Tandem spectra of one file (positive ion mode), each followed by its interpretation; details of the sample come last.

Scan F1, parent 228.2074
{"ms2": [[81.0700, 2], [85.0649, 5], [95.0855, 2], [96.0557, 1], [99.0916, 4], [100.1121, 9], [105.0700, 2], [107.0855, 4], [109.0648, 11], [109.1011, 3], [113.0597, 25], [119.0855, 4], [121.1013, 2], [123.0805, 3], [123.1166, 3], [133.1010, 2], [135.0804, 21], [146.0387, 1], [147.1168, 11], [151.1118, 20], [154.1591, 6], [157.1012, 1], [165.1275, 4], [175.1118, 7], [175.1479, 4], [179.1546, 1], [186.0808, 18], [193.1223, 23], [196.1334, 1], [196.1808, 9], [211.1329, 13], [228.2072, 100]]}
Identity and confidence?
Precursor loses CH4O to 196.1808. Low-mass fragments fit 154.1591 C10H20N+, 123.1166 C9H15+, 109.1011 C8H13+, 100.1121 C6H14N+, 99.0916 C5H11N2+, 95.0855 C7H11+, 85.0649 C5H9O+, 81.0700 C6H9+. RT 384 s.

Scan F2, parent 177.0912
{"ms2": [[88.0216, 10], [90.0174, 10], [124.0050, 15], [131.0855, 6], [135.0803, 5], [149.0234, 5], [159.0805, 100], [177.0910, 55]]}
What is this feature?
C11H13O2+; most likely C11H12O2 as [M+H]+. No structure assigned. (p = 0.74). RT 389 s.
Fragment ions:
177.0910 = C11H13O2+ precursor
159.0805 = C11H11O+
135.0803 = C9H11O+
131.0855 = C10H11+

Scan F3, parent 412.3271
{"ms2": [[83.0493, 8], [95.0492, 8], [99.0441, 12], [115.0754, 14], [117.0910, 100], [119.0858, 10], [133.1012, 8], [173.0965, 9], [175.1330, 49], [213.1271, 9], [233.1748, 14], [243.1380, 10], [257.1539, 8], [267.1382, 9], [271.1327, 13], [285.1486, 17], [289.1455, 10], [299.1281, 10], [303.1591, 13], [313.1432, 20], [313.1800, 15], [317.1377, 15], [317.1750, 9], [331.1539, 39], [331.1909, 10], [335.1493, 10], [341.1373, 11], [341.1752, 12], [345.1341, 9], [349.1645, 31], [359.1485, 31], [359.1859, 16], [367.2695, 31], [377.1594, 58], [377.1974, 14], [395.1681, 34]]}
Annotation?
C20H46NO7+; most likely C20H42O7 as [M+NH4]+. No structure assigned. Some main peaks are unassigned, so the spectrum may be mixed. RT 379 s.

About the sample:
Source given for the study: environmental samples
MS platform: Q Exactive
Preparation in this study: DOM extracted from seawater by solid-phase extraction (PPL cartridges); analysed by LC-MS on a Q Exactive.
Method: Q Exactive LC-MS
Extract: solid-phase extraction (PPL)
Material: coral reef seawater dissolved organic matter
Setting: coral reef
Project: DOM - Curacao Coral Reef
Keywords: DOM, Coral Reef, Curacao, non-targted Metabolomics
